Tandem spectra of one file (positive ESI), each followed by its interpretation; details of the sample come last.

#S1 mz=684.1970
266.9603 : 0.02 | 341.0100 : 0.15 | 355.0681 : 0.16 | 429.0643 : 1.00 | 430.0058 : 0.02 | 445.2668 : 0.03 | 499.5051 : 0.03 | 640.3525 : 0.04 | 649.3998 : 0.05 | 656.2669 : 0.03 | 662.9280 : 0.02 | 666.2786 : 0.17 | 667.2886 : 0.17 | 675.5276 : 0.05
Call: Likely siloxane background ion. A better scan would help confirm this. Estimated probability 0.93. Observed at 7.4 min.

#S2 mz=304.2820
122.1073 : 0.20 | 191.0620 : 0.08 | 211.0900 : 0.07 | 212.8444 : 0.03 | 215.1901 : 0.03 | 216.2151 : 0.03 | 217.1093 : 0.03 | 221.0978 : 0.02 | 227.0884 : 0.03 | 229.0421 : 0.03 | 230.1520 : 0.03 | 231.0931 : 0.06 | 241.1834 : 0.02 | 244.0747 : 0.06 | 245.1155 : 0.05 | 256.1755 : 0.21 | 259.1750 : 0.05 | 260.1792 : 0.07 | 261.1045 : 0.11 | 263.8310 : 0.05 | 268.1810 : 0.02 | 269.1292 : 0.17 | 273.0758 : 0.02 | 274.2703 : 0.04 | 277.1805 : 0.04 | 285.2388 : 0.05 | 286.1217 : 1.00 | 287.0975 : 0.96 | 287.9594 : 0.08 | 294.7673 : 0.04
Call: Ion formula probably C17H38NO3+. Much of the strong signal is not assigned to this ion. Observed at 7.0 min.

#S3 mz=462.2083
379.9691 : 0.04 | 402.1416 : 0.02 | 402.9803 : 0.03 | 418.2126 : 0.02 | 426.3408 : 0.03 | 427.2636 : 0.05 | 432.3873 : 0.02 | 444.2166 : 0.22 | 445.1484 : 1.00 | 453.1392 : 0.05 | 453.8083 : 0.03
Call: Ion formula probably C24H32NO8+. This ion alone may not settle the call. Much of the strong signal is not assigned to this ion. Observed at 7.9 min.

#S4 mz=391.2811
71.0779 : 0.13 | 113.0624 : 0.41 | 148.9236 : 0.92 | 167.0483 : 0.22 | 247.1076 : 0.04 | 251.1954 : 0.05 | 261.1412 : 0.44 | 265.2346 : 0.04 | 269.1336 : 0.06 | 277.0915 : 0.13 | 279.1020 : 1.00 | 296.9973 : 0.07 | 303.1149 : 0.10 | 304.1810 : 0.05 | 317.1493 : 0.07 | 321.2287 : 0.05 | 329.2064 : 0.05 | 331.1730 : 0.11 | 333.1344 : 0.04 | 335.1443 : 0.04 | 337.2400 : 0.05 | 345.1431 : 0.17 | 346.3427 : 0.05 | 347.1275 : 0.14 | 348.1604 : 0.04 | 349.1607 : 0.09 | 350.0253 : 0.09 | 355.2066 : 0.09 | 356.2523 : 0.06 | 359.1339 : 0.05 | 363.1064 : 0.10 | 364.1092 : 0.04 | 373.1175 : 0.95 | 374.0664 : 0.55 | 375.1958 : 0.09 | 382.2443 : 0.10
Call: Ion formula probably C24H39O4+. Much of the strong signal is not assigned to this ion. Observed at 7.7 min.

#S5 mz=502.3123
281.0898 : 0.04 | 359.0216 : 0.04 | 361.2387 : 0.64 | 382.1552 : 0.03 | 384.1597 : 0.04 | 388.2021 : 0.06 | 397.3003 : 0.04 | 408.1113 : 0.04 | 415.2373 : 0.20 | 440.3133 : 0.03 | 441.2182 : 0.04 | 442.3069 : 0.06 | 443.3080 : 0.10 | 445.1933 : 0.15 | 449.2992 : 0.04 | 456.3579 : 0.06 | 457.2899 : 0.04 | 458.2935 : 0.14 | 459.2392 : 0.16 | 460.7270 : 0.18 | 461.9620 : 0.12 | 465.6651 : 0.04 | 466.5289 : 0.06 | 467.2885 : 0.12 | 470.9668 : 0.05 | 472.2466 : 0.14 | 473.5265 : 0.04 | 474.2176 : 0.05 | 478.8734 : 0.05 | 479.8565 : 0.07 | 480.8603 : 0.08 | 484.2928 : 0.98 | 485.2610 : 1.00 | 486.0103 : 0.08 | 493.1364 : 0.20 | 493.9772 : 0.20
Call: Ion formula probably C29H44NO6+. A better scan would help confirm this. Much of the strong signal is not assigned to this ion. Observed at 7.3 min.

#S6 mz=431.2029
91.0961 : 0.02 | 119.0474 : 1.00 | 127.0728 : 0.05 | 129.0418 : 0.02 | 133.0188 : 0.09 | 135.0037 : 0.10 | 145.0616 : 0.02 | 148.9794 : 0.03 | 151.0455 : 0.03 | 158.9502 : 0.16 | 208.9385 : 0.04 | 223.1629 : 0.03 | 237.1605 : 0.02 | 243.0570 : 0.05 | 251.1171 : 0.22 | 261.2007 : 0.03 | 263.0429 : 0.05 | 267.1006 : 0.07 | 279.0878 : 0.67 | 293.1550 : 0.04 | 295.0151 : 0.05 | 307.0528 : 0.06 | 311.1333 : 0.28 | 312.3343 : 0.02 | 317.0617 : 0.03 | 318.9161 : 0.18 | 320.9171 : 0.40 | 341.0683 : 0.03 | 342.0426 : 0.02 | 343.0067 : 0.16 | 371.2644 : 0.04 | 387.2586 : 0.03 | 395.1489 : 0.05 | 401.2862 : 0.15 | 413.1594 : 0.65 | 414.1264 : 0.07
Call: Ion formula probably C24H31O7+. Much of the strong signal is not assigned to this ion. Observed at 7.8 min.

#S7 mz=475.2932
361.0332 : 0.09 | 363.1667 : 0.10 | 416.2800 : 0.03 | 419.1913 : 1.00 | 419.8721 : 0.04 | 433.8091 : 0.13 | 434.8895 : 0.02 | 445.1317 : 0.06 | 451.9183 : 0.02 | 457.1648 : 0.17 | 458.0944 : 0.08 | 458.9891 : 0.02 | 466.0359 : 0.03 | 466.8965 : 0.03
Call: Ion formula probably C28H44O4P+. A better scan would help confirm this. Much of the strong signal is not assigned to this ion. Observed at 7.1 min.

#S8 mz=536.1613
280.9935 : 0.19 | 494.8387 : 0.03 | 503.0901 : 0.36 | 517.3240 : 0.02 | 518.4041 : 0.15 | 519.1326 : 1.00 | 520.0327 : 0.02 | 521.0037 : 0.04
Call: Likely siloxane background ion. A better scan would help confirm this. Estimated probability 0.93. Observed at 7.7 min.

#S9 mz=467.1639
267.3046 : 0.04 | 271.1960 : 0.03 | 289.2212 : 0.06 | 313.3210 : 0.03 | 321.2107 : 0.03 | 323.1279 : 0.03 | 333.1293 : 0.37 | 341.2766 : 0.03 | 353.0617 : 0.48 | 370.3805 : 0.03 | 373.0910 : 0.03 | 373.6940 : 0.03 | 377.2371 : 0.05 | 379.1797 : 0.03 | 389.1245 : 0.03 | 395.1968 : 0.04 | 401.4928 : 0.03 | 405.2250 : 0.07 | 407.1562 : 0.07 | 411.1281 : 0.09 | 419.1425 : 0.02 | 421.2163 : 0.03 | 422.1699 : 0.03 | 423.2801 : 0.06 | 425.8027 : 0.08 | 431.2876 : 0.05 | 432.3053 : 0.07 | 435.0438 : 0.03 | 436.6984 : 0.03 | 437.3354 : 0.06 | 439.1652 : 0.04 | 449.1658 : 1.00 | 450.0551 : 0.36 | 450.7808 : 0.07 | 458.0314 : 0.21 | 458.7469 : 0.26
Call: Ion formula probably C24H28NaO8+. Much of the strong signal is not assigned to this ion. Observed at 7.0 min.

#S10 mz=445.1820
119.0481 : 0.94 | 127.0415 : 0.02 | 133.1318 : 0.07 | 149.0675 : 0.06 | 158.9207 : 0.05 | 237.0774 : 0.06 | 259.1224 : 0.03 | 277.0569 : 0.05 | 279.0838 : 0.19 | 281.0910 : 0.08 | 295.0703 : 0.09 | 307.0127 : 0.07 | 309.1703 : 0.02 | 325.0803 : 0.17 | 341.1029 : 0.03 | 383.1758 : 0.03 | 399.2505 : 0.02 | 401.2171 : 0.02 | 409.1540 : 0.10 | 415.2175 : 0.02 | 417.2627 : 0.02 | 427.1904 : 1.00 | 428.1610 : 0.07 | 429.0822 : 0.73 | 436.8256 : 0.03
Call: Composition C24H29O8+; not identified further. A better scan would help confirm this. Much of the strong signal is not assigned to this ion. Observed at 7.7 min.

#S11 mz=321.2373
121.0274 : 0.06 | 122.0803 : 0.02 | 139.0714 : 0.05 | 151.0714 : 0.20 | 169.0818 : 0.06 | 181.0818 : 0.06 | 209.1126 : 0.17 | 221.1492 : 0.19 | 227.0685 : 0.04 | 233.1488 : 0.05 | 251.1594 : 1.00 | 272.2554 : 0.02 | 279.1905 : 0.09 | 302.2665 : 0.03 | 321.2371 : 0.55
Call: Ranked ion formulas (unconfirmed): C18H34NaO3+, score 0.15. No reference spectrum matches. Observed at 7.9 min.

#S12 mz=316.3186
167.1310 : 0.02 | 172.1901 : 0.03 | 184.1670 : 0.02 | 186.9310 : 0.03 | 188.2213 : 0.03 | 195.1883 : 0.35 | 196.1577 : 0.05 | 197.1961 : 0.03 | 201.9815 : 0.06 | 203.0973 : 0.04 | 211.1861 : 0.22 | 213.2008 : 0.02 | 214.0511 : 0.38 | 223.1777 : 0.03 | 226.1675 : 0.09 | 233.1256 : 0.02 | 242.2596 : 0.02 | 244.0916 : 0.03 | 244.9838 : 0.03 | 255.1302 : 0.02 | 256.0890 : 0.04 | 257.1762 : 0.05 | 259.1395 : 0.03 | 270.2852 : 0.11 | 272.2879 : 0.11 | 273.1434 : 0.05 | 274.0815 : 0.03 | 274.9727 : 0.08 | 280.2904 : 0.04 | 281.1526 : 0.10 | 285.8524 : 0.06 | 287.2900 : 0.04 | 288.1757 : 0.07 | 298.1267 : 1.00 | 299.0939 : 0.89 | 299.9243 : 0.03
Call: Ion formula probably C19H42NO2+. Much of the strong signal is not assigned to this ion. Observed at 7.2 min.

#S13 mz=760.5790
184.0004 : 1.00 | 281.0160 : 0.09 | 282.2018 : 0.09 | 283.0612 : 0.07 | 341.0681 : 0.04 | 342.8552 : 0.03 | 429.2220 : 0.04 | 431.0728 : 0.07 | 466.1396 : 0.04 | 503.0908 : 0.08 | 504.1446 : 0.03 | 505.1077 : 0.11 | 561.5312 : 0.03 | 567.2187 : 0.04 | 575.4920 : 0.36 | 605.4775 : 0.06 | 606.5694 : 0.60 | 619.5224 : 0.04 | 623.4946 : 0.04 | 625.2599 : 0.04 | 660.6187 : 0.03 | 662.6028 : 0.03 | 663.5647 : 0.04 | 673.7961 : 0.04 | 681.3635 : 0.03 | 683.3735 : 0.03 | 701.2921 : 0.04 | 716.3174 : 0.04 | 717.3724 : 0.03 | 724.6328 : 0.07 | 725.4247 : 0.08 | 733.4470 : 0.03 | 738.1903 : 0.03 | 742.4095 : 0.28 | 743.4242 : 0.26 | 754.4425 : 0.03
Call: Composition C42H83NO8P+; not identified further. A better scan would help confirm this. Observed at 7.8 min.

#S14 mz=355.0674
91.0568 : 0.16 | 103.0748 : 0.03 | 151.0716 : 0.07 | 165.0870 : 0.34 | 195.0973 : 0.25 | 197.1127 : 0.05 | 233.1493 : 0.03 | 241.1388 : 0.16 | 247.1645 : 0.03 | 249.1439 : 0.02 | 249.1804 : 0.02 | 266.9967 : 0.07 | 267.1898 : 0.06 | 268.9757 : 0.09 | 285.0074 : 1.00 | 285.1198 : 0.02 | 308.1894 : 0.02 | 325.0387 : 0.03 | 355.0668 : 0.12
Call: Likely siloxane background ion. Estimated probability 0.95. Observed at 7.2 min.

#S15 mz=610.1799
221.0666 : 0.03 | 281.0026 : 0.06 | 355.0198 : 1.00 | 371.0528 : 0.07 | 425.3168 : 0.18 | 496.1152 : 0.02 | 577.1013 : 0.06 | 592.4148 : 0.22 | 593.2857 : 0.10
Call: Likely siloxane background ion. A better scan would help confirm this. Estimated probability 0.93. Observed at 7.2 min.

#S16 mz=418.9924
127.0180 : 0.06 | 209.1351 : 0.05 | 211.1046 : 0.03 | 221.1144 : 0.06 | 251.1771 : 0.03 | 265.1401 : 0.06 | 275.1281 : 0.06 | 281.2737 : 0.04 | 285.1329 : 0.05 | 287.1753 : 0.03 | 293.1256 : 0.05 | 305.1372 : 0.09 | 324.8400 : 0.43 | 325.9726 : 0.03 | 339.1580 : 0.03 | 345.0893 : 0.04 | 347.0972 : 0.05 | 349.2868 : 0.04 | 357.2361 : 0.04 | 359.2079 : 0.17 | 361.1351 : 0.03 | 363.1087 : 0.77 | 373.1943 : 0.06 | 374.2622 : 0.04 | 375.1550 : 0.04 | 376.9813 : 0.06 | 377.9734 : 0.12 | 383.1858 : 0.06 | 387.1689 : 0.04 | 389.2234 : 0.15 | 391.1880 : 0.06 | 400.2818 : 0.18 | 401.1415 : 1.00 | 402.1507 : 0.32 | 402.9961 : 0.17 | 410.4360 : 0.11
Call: Likely inorganic or metal-containing ion. A better scan would help confirm this. Estimated probability 0.78. Observed at 7.4 min.

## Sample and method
Source: Homo sapiens
Instrument: LTQ Orbitrap Velos
Preparation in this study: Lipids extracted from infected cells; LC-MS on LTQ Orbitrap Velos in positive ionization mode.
Time: 72 h post-infection
Strain: 2B4
Dose: MOI 5
Treatment: icSARS-CoV delta ORF6 mutant infection
Material: cells
Method: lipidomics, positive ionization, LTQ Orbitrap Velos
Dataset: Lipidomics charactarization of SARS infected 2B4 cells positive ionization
Tags: proteomics
MassIVE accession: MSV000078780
